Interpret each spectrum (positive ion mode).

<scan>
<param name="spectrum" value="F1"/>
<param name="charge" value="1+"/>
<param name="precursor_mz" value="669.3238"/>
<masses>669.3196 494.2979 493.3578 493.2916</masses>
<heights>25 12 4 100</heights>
<assignment>"C35H50NaO11+ precursor" "" "" "C29H42NaO5+"</assignment>
</scan>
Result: Best ion formula, uncertain: C35H50NaO11+. RT 5.2 min.

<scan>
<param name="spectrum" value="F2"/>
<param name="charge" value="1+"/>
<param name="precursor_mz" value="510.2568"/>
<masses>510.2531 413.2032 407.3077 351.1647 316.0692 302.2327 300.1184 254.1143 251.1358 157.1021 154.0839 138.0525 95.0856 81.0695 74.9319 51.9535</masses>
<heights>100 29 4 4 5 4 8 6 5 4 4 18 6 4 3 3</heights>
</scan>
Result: By mass alone: 95.0856 C7H11+, 81.0695 C6H9+. Tentative formulas, best first: C26H37N3NaO6+ (score 0.16, explains 79%). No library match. RT 5.3 min.

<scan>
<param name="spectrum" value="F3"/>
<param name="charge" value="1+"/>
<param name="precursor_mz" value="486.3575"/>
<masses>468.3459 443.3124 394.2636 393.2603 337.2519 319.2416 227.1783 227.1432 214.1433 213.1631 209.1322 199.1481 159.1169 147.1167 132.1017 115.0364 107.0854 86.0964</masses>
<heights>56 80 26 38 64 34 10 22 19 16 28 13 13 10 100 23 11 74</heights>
<assignment>"C30H46NO3+ (H2O lost)" "" "" "" "C24H33O+" "" "C17H23+" "C16H19O+" "C11H20NO3+" "C16H21+" "C16H17+" "C15H19+" "C12H15+" "C11H15+" "C6H14NO2+" "" "C8H11+" "C5H12N+"</assignment>
</scan>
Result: [M+H-2H2O]+ of C30H51NO6; probably Leucocholic acid, CC(C)CC(NC(=O)CCC(C)C1CCC2C3C(O)CC4CC(O)CCC4(C)C3CC(O)C12C)C(=O)O or a near isomer. Class: Steroids and steroid derivatives. RT 5.3 min.
Possible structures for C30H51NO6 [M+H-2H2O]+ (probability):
  Leucocholic acid, CC(C)CC(NC(=O)CCC(C)C1CCC2C3C(O)CC4CC(O)CCC4(C)C3CC(O)C12C)C(=O)O, p=0.46
  Ile-CA, CCC(C)C(NC(=O)CCC(C)C1CCC2C3C(O)CC4CC(O)CCC4(C)C3CC(O)C12C)C(=O)O, p=0.21
  none of these, p=0.33

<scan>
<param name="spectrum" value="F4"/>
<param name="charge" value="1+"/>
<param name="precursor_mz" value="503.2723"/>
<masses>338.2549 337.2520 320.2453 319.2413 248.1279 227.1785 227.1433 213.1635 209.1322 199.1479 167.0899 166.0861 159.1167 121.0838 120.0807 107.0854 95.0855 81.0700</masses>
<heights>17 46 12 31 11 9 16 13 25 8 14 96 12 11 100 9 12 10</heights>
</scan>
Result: By mass alone: 159.1167 C12H15+, 120.0807 C8H10N+, 107.0854 C8H11+, 95.0855 C7H11+, 81.0700 C6H9+. Often a marker: 120.0807 (phenylalanine immonium); isomers are possible. Formula: undetermined. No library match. RT 5.3 min.

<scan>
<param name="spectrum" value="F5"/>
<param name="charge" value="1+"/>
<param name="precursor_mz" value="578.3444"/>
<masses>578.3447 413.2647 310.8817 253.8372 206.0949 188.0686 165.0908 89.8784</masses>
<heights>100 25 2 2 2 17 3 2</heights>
<assignment>"C33H49NNaO6+ precursor" "C24H38NaO4+" "" "" "" "C9H11NNaO2+" "C10H13O2+" ""</assignment>
</scan>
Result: [M+Na]+ of C33H49NO6; probably Phe-CA, CC(CCC(=O)NC(Cc1ccccc1)C(=O)O)C1CCC2C3C(O)CC4CC(O)CCC4(C)C3CC(O)C12C or a near isomer. RT 5.4 min.
Possible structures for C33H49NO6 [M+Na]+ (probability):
  Phe-CA, CC(CCC(=O)NC(Cc1ccccc1)C(=O)O)C1CCC2C3C(O)CC4CC(O)CCC4(C)C3CC(O)C12C, p=0.25
  CC(CCC(=O)NCC(=O)OCc1ccccc1)C1CCC2C3C(O)CC4CC(O)CCC4(C)C3CC(O)C12C, p=0.08
  Phe-gMCA, CC(CCC(=O)NC(Cc1ccccc1)C(=O)O)C1CCC2C3C(O)C(O)C4CC(O)CCC4(C)C3CCC12C (in silico), p=0.03
  none of these, p=0.64

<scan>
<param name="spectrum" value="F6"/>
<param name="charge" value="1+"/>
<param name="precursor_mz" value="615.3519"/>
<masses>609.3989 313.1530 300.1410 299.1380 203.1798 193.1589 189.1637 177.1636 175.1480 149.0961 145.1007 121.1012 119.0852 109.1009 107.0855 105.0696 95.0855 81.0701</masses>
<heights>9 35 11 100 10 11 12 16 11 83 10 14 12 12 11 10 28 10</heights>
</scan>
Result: By mass alone: 149.0961 C10H13O+, 145.1007 C11H13+, 121.1012 C9H13+, 119.0852 C9H11+, 109.1009 C8H13+, 107.0855 C8H11+, 105.0696 C8H9+, 95.0855 C7H11+, 81.0701 C6H9+. Formula: undetermined. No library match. RT 5.4 min.

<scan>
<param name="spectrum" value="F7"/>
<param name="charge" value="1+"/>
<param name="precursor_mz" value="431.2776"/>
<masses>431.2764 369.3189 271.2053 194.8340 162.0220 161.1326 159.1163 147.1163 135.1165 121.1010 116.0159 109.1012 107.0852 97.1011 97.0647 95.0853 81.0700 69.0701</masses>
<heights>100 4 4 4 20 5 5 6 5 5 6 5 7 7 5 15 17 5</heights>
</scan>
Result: By mass alone: 161.1326 C12H17+, 159.1163 C12H15+, 147.1163 C11H15+, 135.1165 C10H15+, 121.1010 C9H13+, 109.1012 C8H13+, 107.0852 C8H11+, 97.1011 C7H13+, 97.0647 C6H9O+, 95.0853 C7H11+, 81.0700 C6H9+, 69.0701 C5H9+. Formula: undetermined. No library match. RT 5.4 min.

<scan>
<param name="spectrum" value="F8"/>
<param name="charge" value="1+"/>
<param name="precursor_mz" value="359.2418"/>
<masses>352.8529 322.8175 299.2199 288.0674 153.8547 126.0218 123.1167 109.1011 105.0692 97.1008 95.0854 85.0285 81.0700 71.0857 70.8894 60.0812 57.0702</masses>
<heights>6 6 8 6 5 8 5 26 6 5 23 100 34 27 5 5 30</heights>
<assignment>"" "" "" "" "" "" "C9H15+" "C8H13+" "C8H9+" "C7H13+" "C7H11+" "C4H5O2+" "C6H9+" "C5H11+" "" "" "C4H9+"</assignment>
</scan>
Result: Best ion formula, uncertain: C19H35O6+. RT 5.5 min.

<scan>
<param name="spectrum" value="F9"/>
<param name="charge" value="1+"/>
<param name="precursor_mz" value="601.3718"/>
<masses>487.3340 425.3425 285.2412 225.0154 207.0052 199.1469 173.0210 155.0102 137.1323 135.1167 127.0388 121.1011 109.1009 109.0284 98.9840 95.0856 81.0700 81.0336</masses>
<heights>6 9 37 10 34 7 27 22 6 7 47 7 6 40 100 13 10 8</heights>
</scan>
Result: By mass alone: 137.1323 C10H17+, 135.1167 C10H15+, 127.0388 C6H7O3+, 121.1011 C9H13+, 109.1009 C8H13+, 109.0284 C6H5O2+, 95.0856 C7H11+, 81.0700 C6H9+, 81.0336 C5H5O+. Tentative formulas, best first: C33H54NaO8+ (score 0.13, explains 91%). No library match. RT 5.5 min.

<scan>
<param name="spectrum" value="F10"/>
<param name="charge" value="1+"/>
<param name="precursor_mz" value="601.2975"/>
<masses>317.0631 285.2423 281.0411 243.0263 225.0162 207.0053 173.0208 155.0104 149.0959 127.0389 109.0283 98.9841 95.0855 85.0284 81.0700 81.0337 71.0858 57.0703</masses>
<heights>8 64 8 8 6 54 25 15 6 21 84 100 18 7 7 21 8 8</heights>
<assignment>"C9H18O10P+" "C17H33O3+" "C9H14O8P+" "C6H12O8P+" "C6H10O7P+" "C6H8O6P+" "C3H10O6P+" "C3H8O5P+" "C10H13O+" "C6H7O3+" "C6H5O2+" "H4O4P+" "C7H11+" "C4H5O2+" "C6H9+" "C5H5O+" "C5H11+" "C4H9+"</assignment>
</scan>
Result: Tentatively the lipid PI 17:0 (C26H49O13P, [M+H]+). RT 5.5 min.

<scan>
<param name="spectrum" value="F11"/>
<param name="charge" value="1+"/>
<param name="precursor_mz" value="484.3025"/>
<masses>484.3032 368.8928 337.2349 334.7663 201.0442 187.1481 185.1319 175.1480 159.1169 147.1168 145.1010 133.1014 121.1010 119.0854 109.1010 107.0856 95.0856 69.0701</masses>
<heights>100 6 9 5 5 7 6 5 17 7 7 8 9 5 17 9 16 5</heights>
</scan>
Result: By mass alone: 159.1169 C12H15+, 147.1168 C11H15+, 145.1010 C11H13+, 133.1014 C10H13+, 121.1010 C9H13+, 119.0854 C9H11+, 109.1010 C8H13+, 107.0856 C8H11+, 95.0856 C7H11+, 69.0701 C5H9+. Formula: undetermined. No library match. RT 5.6 min.

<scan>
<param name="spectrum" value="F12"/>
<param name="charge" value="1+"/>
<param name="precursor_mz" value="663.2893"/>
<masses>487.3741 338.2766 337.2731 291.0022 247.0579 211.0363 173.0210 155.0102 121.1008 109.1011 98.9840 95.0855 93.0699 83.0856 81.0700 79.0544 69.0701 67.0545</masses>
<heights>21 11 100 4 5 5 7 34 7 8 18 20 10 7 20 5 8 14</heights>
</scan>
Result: By mass alone: 121.1008 C9H13+, 109.1011 C8H13+, 95.0855 C7H11+, 93.0699 C7H9+, 83.0856 C6H11+, 81.0700 C6H9+, 79.0544 C6H7+, 69.0701 C5H9+, 67.0545 C5H7+. Formula: undetermined. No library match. RT 5.8 min.

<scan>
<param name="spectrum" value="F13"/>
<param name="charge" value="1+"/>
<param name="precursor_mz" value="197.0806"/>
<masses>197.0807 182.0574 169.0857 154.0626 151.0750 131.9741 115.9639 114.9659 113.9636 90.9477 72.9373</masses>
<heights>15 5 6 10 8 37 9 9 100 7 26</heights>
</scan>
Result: C10H13O4+; most likely C10H12O4 as [M+H]+. No structure assigned. Some main peaks are unassigned, so the spectrum may be mixed. RT 5.9 min.

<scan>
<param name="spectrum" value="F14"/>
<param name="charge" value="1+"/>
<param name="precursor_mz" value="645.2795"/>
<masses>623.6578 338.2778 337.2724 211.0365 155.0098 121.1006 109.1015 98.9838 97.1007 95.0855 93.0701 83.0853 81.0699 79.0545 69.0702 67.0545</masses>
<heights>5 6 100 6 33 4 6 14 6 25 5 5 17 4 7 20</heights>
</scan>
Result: By mass alone: 109.1015 C8H13+, 97.1007 C7H13+, 95.0855 C7H11+, 93.0701 C7H9+, 83.0853 C6H11+, 81.0699 C6H9+, 69.0702 C5H9+, 67.0545 C5H7+. Formula: undetermined. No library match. RT 5.9 min.

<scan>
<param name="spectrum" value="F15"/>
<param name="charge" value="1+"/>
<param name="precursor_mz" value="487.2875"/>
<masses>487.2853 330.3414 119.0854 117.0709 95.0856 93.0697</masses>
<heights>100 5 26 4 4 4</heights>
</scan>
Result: By mass alone: 119.0854 C9H11+, 95.0856 C7H11+, 93.0697 C7H9+. Formula: undetermined. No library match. RT 5.9 min.

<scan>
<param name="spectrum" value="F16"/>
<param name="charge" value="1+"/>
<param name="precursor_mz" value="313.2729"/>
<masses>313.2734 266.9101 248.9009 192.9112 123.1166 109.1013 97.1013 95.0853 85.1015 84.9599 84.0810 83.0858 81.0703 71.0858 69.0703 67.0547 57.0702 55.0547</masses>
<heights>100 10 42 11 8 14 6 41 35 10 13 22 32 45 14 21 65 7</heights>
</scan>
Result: By mass alone: 123.1166 C9H15+, 109.1013 C8H13+, 97.1013 C7H13+, 95.0853 C7H11+, 85.1015 C6H13+, 84.0810 C5H10N+, 83.0858 C6H11+, 81.0703 C6H9+, 71.0858 C5H11+, 69.0703 C5H9+, 67.0547 C5H7+, 57.0702 C4H9+, 55.0547 C4H7+. Often a marker: 84.0810 (lysine or pipecolate immonium); isomers are possible. Formula: undetermined. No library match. RT 5.9 min.

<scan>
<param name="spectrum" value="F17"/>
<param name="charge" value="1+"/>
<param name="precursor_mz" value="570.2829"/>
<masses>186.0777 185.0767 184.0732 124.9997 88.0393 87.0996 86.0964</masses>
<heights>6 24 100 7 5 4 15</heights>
<assignment>"" "" "C5H15NO4P+" "C2H6O4P+" "C3H6NO2+" "" "C5H12N+"</assignment>
</scan>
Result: Likely the lipid LPS 22:6 (C28H44NO9P, [M+H]+). RT 6.0 min.

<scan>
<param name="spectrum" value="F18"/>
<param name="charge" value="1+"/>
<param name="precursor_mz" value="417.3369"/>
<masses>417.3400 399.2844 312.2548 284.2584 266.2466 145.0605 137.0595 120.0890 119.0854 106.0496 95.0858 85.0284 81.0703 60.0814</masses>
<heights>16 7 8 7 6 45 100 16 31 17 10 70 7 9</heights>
<assignment>"C27H45O3+ precursor" "" "" "" "" "" "C8H9O2+" "" "C9H11+" "" "C7H11+" "C4H5O2+" "C6H9+" ""</assignment>
</scan>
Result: Best ion formula, uncertain: C27H45O3+. This spectrum alone may not be enough to confirm it. RT 6.0 min.

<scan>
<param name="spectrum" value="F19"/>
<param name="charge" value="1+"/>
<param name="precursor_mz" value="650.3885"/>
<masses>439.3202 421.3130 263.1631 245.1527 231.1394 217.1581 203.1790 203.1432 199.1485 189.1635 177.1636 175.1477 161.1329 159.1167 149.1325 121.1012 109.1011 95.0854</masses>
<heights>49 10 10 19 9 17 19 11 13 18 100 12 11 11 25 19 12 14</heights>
<assignment>"C29H43O3+" "" "C16H23O3+" "C16H21O2+" "" "C15H21O+" "C15H23+" "C14H19O+" "C15H19+" "C14H21+" "C13H21+" "C13H19+" "C12H17+" "C12H15+" "C11H17+" "C9H13+" "C8H13+" "C7H11+"</assignment>
</scan>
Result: C35H56NO10+; most likely C35H52O10 as [M+NH4]+. No structure assigned. RT 6.0 min.

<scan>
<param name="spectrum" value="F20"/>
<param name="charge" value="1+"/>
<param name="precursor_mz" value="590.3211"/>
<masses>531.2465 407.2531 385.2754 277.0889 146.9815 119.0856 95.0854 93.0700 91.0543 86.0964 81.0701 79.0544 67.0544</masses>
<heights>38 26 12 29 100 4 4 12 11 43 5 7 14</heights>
<assignment>"C27H41NaO7P+ (C3H9N lost)" "C18H41NaO6P+" "C28H35N+•" "" "C2H5NaO4P+" "C9H11+" "C7H11+" "C7H9+" "C7H7+" "C5H12N+" "C6H9+" "C6H7+" "C5H7+"</assignment>
</scan>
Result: Tentatively the lipid LPC 22:6 (C30H50NO7P, [M+Na]+). RT 6.0 min.

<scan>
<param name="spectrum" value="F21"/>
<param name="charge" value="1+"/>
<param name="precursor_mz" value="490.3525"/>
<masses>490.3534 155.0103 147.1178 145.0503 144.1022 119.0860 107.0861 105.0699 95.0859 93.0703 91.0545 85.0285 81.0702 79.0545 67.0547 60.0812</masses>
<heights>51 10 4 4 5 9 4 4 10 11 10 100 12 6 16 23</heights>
<assignment>"C29H48NO5+ precursor" "" "" "C6H9O4+" "C7H14NO2+" "C9H11+" "C8H11+" "C8H9+" "C7H11+" "C7H9+" "C7H7+" "C4H5O2+" "C6H9+" "C6H7+" "C5H7+" "C3H10N+"</assignment>
</scan>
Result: Tentatively the lipid CAR 22:5;O (C29H47NO5, [M+H]+). RT 6.1 min.

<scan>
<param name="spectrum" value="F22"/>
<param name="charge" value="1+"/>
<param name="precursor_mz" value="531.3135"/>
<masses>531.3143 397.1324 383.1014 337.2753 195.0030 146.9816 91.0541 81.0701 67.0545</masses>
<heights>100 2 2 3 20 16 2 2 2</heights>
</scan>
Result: By mass alone: 91.0541 C7H7+, 81.0701 C6H9+, 67.0545 C5H7+. Formula: undetermined. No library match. RT 6.1 min.

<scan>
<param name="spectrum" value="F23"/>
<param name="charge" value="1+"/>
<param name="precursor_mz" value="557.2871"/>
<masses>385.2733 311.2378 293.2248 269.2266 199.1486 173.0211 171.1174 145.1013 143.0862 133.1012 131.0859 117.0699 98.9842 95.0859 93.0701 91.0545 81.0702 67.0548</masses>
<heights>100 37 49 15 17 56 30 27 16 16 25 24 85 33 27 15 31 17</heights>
<assignment>"C25H37O3+" "C22H31O+" "C15H34O3P+" "C20H29+" "C15H19+" "C3H10O6P+" "C13H15+" "C11H13+" "C11H11+" "C10H13+" "C10H11+" "C9H9+" "H4O4P+" "C7H11+" "C7H9+" "C7H7+" "C6H9+" "C5H7+"</assignment>
</scan>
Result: Tentatively the lipid LPG 22:6 (C28H45O9P, [M+H]+). RT 6.1 min.

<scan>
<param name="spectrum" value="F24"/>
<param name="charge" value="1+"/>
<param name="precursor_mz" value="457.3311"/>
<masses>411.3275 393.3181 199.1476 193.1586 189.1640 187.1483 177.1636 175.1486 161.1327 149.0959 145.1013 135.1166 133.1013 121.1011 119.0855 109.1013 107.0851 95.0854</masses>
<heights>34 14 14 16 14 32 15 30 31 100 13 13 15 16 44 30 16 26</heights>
<assignment>"" "" "C15H19+" "C13H21O+" "C14H21+" "C14H19+" "C13H21+" "C13H19+" "C12H17+" "C10H13O+" "C11H13+" "C10H15+" "C10H13+" "C9H13+" "C9H11+" "C8H13+" "C8H11+" "C7H11+"</assignment>
</scan>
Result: C29H45O4+; most likely C29H44O4 as [M+H]+. No structure assigned. RT 6.1 min.
Possible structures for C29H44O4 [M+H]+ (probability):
  30-Norhederagenin, C=C1CCC2(C(=O)O)CCC3(C)C(=CCC4C5(C)CCC(O)C(C)(CO)C5CCC43C)C2C1, p=0.11
  CC(C)=CCCC1=C2C(CC3(C)C2CC(O)C2C4(C)CCC(O)C(C)C4CCC23C)OC1=O, p=0.04
  none of these, p=0.85

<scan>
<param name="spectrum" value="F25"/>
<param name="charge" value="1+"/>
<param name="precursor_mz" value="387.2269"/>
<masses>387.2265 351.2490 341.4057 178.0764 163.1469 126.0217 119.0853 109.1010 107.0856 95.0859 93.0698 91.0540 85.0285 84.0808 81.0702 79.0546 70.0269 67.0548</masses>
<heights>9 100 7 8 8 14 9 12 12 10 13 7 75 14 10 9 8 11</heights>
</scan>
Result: By mass alone: 119.0853 C9H11+, 109.1010 C8H13+, 107.0856 C8H11+, 95.0859 C7H11+, 93.0698 C7H9+, 91.0540 C7H7+, 85.0285 C4H5O2+, 84.0808 C5H10N+, 81.0702 C6H9+, 79.0546 C6H7+, 67.0548 C5H7+. Formula: undetermined. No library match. RT 6.2 min.

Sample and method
Sample origin: Mus musculus
Instrument: Q Exactive
Run details: time: necropsy; material: stool; strain: C57BL/6N; latitude and longitude as deposited: 42.06 N, 87.67 W; method: C18 reverse phase, positive mode, Q Exactive; sleep: sleep deprivation; treatment: MV; extract: methanol-water (1:1)
Title: ONR Primary - Stool
